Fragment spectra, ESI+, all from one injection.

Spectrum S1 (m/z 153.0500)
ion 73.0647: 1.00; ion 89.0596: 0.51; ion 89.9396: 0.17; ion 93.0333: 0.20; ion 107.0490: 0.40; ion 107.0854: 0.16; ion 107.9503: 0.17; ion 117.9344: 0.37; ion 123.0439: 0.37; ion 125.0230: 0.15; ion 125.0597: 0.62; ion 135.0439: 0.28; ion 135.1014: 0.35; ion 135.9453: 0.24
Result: Formula: undetermined. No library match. Observed at 202 s.

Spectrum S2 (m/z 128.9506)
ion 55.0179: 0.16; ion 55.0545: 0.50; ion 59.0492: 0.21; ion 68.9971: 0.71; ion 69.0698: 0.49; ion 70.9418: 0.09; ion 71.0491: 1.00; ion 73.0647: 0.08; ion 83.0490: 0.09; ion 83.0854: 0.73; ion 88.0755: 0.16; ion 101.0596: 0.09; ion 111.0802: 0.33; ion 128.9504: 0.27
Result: Ion formula probably C2H3Cl2O2+. This spectrum alone may not be enough to confirm it. Some main peaks are unassigned, so the spectrum may be mixed. Observed at 203 s.

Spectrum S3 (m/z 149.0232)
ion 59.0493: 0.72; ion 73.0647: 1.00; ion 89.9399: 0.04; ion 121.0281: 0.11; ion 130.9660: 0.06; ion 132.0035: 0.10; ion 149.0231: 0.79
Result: Neutral losses: CO to 121.0281. Ion formula probably C8H5O3+. This scan alone may not settle the call. Some main peaks are unassigned, so the spectrum may be mixed. Observed at 203 s.

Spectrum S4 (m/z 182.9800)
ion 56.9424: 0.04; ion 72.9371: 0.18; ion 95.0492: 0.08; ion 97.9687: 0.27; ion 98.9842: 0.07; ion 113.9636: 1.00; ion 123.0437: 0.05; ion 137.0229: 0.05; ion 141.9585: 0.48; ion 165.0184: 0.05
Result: Reads as inorganic or metal-containing ion. Confidence 0.80. Observed at 203 s.

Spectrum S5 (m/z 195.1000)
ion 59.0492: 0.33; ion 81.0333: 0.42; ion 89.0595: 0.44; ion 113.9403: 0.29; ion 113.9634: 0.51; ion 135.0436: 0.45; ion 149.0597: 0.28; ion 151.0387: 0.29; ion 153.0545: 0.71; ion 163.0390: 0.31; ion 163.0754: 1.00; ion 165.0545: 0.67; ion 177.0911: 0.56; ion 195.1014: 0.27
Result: By mass alone: 153.0545 C8H9O3+, 89.0595 C4H9O2+, 81.0333 C5H5O+, 59.0492 C3H7O+. Possible markers: 89.0595 (polyethylene glycol unit). Formula: undetermined. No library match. Observed at 204 s.

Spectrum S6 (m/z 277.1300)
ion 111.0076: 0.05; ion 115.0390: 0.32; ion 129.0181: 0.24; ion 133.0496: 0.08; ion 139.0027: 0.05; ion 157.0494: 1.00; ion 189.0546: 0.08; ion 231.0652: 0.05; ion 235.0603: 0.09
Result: By mass alone: 157.0494 C7H9O4+, 133.0496 C5H9O4+, 129.0181 C5H5O4+, 115.0390 C5H7O3+. Formula: undetermined. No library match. Observed at 204 s.

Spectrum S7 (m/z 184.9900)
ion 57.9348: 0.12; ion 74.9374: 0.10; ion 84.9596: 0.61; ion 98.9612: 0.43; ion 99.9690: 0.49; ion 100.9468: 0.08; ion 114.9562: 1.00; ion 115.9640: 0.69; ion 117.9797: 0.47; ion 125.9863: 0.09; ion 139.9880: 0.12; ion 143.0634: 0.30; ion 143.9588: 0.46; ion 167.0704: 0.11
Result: Reads as inorganic or metal-containing ion. Confidence 0.80. Observed at 205 s.

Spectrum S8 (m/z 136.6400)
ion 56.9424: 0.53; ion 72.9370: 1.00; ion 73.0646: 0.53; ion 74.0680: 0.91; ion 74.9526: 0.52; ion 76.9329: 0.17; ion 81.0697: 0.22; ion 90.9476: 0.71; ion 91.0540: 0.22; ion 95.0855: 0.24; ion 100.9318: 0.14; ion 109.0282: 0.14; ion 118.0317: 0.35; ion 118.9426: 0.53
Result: Formula: undetermined. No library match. Observed at 205 s.

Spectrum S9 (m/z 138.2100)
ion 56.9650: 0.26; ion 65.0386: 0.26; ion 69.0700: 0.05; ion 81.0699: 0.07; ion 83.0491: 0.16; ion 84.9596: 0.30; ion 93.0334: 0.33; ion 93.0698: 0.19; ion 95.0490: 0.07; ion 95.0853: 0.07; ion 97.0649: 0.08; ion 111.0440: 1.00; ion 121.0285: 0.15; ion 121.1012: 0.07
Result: Formula: undetermined. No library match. Observed at 206 s.

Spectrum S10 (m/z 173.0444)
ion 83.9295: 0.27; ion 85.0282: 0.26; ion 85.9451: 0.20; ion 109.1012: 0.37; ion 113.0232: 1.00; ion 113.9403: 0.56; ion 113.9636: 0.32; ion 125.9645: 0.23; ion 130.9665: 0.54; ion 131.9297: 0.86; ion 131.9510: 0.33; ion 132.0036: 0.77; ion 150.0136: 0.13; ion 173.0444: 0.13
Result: Neutral losses: C2H4O2 to 113.0232. Ion formula probably C7H9O5+. This ion alone may not settle the call. Some main peaks are unassigned, so the spectrum may be mixed. Observed at 207 s.

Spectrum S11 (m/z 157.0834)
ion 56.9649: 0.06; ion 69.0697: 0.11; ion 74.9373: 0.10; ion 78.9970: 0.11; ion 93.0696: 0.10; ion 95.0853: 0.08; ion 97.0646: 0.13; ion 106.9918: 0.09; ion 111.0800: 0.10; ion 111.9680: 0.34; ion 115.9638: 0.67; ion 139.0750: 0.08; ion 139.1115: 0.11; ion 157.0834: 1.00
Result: Ion formula C6H14NaO3+; adduct and structure open. This ion alone may not settle the call. Some main peaks are unassigned, so the spectrum may be mixed. Observed at 209 s.

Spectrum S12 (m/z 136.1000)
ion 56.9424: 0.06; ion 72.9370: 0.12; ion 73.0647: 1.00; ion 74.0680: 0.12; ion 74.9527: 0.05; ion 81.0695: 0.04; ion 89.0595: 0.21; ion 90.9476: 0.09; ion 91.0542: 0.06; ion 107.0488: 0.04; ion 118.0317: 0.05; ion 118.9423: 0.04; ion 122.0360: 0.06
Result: By mass alone: 91.0542 C7H7+. Formula: undetermined. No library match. Observed at 209 s.

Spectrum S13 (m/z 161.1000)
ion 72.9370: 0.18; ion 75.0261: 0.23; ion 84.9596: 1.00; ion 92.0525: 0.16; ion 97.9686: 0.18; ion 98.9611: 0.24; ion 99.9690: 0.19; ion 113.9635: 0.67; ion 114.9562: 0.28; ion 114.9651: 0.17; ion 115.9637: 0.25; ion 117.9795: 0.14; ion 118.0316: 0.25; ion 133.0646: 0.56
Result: Formula: undetermined. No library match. Observed at 210 s.

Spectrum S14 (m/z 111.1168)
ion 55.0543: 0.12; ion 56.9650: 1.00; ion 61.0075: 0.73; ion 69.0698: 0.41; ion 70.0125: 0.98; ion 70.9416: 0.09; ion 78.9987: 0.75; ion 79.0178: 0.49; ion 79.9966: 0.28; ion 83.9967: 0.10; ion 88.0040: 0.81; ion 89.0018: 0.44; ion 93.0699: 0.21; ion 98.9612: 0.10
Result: Neutral losses: C3H6 to 69.0698, C4H8 to 55.0543. Ion formula probably C8H15+. May be an in-source fragment. Some main peaks are unassigned, so the spectrum may be mixed. Observed at 210 s.

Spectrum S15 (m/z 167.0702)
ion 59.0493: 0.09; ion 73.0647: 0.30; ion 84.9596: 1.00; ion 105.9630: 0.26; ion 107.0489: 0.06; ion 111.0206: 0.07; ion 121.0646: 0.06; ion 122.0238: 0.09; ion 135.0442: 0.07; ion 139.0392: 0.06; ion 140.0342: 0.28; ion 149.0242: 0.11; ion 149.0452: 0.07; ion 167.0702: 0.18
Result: Fragment formulas: 135.0442 C8H7O2+, 121.0646 C8H9O+, 107.0489 C7H7O+, 59.0493 C3H7O+. C9H11O3+; most likely C9H10O3 as [M+H]+. No structure assigned. Some main peaks are unassigned, so the spectrum may be mixed. Observed at 211 s.

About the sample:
The study covers: Bacteria, Fungi
Acquired on: Q Exactive Plus
Study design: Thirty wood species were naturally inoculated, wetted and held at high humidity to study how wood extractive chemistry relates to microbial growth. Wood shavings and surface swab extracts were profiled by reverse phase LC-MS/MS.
Material: wood shavings extract
Extract: 50% methanol soak
Method: reverse phase LC-MS/MS, Q Exactive Plus
Study: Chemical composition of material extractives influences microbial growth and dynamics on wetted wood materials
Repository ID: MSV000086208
